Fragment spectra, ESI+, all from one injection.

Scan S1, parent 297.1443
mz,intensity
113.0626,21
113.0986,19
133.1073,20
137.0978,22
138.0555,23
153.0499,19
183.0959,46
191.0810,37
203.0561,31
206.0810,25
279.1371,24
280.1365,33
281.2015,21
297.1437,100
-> Mass differences fit C3H9NO2 to 206.0810. Fragments with one fitting formula: 137.0978 C9H13O+. No confident formula. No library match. Eluted at 99 s.

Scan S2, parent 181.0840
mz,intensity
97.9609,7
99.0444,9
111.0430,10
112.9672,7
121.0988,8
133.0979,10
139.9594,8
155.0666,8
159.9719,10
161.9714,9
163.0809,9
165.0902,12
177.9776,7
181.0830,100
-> Tentative composition C8H14NaO3+. Another ion of the same compound would help confirm this. Eluted at 99 s.

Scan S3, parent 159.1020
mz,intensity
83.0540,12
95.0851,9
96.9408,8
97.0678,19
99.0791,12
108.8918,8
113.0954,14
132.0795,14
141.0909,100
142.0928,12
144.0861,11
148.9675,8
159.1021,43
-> Ion C8H15O3+, likely [M+H]+ of C8H14O3; structure open. Estimated probability 0.83. Eluted at 101 s.
Assigned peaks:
  95.0851: C7H11+ loss of CH2O2 + H2O
  99.0791: C6H11O+ loss of C2H4O2
  113.0954: C7H13O+ loss of CH2O2
  141.0909: C8H13O2+ loss of H2O
  159.1021: C8H15O3+ precursor

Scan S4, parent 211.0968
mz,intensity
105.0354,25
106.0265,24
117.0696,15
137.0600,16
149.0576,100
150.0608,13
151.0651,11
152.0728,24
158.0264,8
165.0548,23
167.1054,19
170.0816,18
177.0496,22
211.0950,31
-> Ion C11H15O4+, likely [M+H]+ of C11H14O4; structure open. Eluted at 101 s.

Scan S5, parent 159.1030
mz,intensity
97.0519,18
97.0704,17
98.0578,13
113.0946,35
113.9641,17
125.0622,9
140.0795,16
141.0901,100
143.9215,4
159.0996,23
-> Ion C8H15O3+, likely [M+H]+ of C8H14O3; structure open. This scan alone may not settle the call. Estimated probability 0.77. Eluted at 102 s.
Assigned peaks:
  113.0946: C7H13O+ loss of CH2O2
  141.0901: C8H13O2+ loss of H2O
Ranked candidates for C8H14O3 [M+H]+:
  5-Oxooctanoic acid, CCCC(=O)CCCC(=O)O (0.09)
  2,4,4-trimethyloxolane-3-carboxylic acid, CC1OCC(C)(C)C1C(=O)O (0.04)
  3-hydroxy-4,5,6-trimethyloxan-2-one, CC1OC(=O)C(O)C(C)C1C (0.04)
  other (0.83)

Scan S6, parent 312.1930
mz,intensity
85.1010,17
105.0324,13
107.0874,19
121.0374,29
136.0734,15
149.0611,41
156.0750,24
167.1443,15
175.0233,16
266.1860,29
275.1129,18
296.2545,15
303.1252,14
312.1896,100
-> Mass differences fit CH2O2 to 266.1860. Fragments with one fitting formula: 107.0874 C8H11+, 85.1010 C6H13+. No confident formula. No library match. Eluted at 103 s.

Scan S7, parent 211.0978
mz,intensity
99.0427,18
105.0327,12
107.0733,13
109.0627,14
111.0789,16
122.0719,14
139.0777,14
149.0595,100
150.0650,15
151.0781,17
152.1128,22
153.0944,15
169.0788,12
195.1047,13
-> Ion C11H15O4+, likely [M+H]+ of C11H14O4; structure open. This scan alone may not settle the call. Estimated probability 0.74. Eluted at 105 s.
Assigned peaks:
  99.0427: C5H7O2+ loss of C6H8O2
  105.0327: C7H5O+ loss of C4H10O3
  111.0789: C7H11O+ loss of C4H4O3
  149.0595: C9H9O2+ loss of C2H6O2
Ranked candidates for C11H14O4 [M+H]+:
  2-(2-Hydroxyethoxy)ethyl benzoate, O=C(OCCOCCO)c1ccccc1 (0.28)
  other (0.72)

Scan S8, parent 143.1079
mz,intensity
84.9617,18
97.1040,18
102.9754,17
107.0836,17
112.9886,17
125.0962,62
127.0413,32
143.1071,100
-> Ion formula C8H15O2+; adduct and structure open. This scan alone may not settle the call. Eluted at 105 s.

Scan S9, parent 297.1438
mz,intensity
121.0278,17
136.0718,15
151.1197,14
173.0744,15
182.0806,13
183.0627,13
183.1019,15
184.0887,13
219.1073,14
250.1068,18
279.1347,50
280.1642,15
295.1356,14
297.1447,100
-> Tentative composition C12H22N2NaO5+. This scan alone may not settle the call. Estimated probability 0.63. Eluted at 105 s.
Assigned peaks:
  136.0718: C6H11NNaO+ loss of C6H11NO4
  151.1197: C7H16N2Na+ loss of C5H6O5
  183.0627: C7H12NaO4+ loss of C5H10N2O
  183.1019: C10H15O3+ loss of C2H7N2NaO2
  250.1068: C11H17NNaO4+ loss of CH5NO
  279.1347: C12H20N2NaO4+ loss of H2O
  297.1447: C12H22N2NaO5+ precursor

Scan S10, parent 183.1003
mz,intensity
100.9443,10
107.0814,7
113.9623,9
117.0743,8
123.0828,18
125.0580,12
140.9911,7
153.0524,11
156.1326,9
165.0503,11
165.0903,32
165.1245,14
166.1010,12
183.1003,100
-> Ion formula C10H15O3+; adduct and structure open. This scan alone may not settle the call. Eluted at 107 s.

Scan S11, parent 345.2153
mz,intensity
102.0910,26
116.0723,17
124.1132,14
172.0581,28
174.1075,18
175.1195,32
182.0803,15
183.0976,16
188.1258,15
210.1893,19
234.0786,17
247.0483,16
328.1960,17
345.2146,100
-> Fragments with one fitting formula: 124.1132 C8H14N+, 116.0723 C5H10NO2+. No confident formula. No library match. Eluted at 110 s.

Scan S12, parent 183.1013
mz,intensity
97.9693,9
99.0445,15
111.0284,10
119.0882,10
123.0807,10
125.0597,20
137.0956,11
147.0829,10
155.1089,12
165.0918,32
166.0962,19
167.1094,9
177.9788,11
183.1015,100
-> Ion C10H15O3+, likely [M+H]+ of C10H14O3; structure open. Eluted at 111 s.

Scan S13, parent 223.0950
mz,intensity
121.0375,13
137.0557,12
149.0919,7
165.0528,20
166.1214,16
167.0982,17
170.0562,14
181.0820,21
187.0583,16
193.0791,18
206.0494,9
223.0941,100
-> Tentative composition C10H16NaO4+. Another ion of the same compound would help confirm this. Eluted at 111 s.

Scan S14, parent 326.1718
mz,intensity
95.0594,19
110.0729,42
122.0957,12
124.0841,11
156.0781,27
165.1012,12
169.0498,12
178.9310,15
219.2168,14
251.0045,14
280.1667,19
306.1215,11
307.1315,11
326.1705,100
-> Mass differences fit CH2O2 to 280.1667. No confident formula. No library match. Eluted at 112 s.

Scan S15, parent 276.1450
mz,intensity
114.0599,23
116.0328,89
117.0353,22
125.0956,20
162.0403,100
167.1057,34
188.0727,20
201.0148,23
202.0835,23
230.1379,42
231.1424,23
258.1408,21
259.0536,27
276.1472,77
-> Mass differences fit CH2O2 to 230.1379. Fragments with one fitting formula: 116.0328 C4H6NO3+. No confident formula. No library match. Eluted at 112 s.

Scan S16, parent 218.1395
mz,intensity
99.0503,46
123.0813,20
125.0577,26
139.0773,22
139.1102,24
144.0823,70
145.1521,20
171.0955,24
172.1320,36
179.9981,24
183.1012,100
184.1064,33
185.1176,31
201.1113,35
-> Tentative composition C10H20NO4+. Some main peaks are unassigned, so the spectrum may be mixed. Eluted at 115 s.

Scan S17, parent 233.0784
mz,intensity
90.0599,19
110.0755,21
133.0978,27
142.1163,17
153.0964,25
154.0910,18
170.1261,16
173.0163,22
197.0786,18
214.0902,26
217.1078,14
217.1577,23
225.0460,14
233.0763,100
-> Tentative composition C11H14NaO4+. Another ion of the same compound would help confirm this. Some main peaks are unassigned, so the spectrum may be mixed. Eluted at 115 s.

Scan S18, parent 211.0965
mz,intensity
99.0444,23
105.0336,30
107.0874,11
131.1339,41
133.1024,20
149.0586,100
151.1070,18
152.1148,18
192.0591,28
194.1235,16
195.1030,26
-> [M+H]+ of C11H14O4; best candidate, uncertain: 2-(2-Hydroxyethoxy)ethyl benzoate, O=C(OCCOCCO)c1ccccc1. Estimated probability 0.65. Eluted at 116 s.
Assigned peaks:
  99.0444: C5H7O2+ loss of C6H8O2
  105.0336: C7H5O+ loss of C4H10O3
  107.0874: C8H11+ loss of C3H4O4
  133.1024: C10H13+ loss of CH2O4
  149.0586: C9H9O2+ loss of C2H6O2
Ranked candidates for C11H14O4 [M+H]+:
  2-(2-Hydroxyethoxy)ethyl benzoate, O=C(OCCOCCO)c1ccccc1 (0.65)
  other (0.35)

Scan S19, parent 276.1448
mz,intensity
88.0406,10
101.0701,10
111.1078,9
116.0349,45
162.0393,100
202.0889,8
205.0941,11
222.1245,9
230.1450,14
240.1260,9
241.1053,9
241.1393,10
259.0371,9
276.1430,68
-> Fragments with one fitting formula: 101.0701 C4H9N2O+, 88.0406 C3H6NO2+. No confident formula. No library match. Eluted at 116 s.

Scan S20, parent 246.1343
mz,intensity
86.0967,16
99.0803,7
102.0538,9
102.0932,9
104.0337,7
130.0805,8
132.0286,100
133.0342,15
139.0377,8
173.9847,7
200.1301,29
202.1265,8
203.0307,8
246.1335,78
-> Tentative composition C11H20NO5+. This scan alone may not settle the call. Estimated probability 0.69. Eluted at 122 s.
Assigned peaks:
  86.0967: C5H12N+ loss of C6H8O5
  99.0803: C6H11O+ loss of C5H9NO4
  102.0538: C4H8NO2+ loss of C7H12O3
  102.0932: C5H12NO+ loss of C6H8O4
  104.0337: C3H6NO3+ loss of C8H14O2
  132.0286: C4H6NO4+ loss of C7H14O
  200.1301: C10H18NO3+ loss of CH2O2
  246.1335: C11H20NO5+ precursor

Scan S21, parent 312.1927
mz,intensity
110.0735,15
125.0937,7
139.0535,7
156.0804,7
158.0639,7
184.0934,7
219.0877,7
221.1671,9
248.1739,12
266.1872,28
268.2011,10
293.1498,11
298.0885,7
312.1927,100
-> Mass differences fit CO2 to 268.2011, CH2O2 to 266.1872. Ranked ion formulas (unconfirmed): C15H26N3O4+ 0.34. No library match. Eluted at 123 s.

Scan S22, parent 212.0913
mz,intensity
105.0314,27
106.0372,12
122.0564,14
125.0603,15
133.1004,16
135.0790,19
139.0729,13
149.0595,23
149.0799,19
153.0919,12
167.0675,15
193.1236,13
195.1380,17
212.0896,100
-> Ion formula C8H15NNaO4+; adduct and structure open. Another ion of the same compound would help confirm this. Eluted at 124 s.

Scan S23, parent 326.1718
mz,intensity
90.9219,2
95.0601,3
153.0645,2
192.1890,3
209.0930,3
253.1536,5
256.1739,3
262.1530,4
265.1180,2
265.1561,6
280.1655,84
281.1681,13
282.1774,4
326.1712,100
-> Ion C15H24N3O5+, likely [M+H]+ of C15H23N3O5; structure open. Class: Carboxylic acids and derivatives. Estimated probability 0.79. Eluted at 125 s.
Assigned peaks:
  253.1536: C13H21N2O3+ loss of C2H3NO2
  265.1561: C14H21N2O3+ loss of CH3NO2
  280.1655: C14H22N3O3+ loss of CH2O2
  326.1712: C15H24N3O5+ precursor
Ranked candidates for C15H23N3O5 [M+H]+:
  O=C(O)CCCCCCCC(=O)NC(Cc1cnc[nH]1)C(=O)O (in silico) (0.20)
  other (0.80)

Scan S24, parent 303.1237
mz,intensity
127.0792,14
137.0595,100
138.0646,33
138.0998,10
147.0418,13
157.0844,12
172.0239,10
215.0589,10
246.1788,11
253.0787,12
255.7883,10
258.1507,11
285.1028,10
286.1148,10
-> Tentative composition C17H19O5+. Eluted at 125 s.

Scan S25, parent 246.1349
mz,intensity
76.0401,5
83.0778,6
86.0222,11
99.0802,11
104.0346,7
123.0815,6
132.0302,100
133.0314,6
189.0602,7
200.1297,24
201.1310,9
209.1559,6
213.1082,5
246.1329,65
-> Tentative composition C11H20NO5+. This scan alone may not settle the call. Estimated probability 0.74. Eluted at 126 s.
Assigned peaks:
  76.0401: C2H6NO2+ loss of C9H14O3
  86.0222: C3H4NO2+ loss of C8H16O3
  99.0802: C6H11O+ loss of C5H9NO4
  104.0346: C3H6NO3+ loss of C8H14O2
  123.0815: C8H11O+ loss of C3H9NO4
  132.0302: C4H6NO4+ loss of C7H14O
  200.1297: C10H18NO3+ loss of CH2O2
  246.1329: C11H20NO5+ precursor

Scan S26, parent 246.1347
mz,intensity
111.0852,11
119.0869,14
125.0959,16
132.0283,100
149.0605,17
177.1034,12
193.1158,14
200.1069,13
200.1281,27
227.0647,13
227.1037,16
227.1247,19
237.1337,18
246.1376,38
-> Ion C11H20NO5+, likely [M+H]+ of C11H19NO5; structure open. This scan alone may not settle the call. Estimated probability 0.72. Eluted at 127 s.
Assigned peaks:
  119.0869: C9H11+ loss of C2H9NO5
  125.0959: C8H13O+ loss of C3H7NO4
  132.0283: C4H6NO4+ loss of C7H14O
  149.0605: C9H9O2+ loss of C2H11NO3
  200.1281: C10H18NO3+ loss of CH2O2

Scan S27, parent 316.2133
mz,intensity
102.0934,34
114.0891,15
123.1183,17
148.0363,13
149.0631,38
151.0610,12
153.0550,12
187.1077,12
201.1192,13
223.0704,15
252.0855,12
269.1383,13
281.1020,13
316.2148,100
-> Tentative composition C16H30NO5+. This scan alone may not settle the call. Eluted at 129 s.

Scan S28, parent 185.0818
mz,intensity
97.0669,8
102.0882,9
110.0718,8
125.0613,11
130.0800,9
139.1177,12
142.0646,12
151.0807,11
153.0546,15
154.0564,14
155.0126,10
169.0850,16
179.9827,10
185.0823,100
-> Ion formula C9H13O4+; adduct and structure open. This scan alone may not settle the call. Eluted at 130 s.

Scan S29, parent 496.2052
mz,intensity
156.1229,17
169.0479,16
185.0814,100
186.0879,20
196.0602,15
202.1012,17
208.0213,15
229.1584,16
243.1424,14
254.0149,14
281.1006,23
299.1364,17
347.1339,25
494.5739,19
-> [M+NH4]+ of C20H30O13; a weak lead is Kelampayoside A, COc1cc(OC2OC(COC3OCC(O)(CO)C3O)C(O)C(O)C2O)cc(OC)c1OC or something close to it. This scan alone may not settle the call. Estimated probability 0.60. Eluted at 131 s.
Assigned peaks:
  169.0479: C8H9O4+
  185.0814: C9H13O4+
  196.0602: C9H10NO4+
  229.1584: C16H21O+
  254.0149: C6H8NO10+
  347.1339: C15H23O9+ loss of C5H11NO4

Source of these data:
Source: Homo sapiens
Acquired on: maXis
Time: Week 11
Method: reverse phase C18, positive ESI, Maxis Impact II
Material: skin swab, chest
Clinical group: healthy
Title: Lululemon clothes study
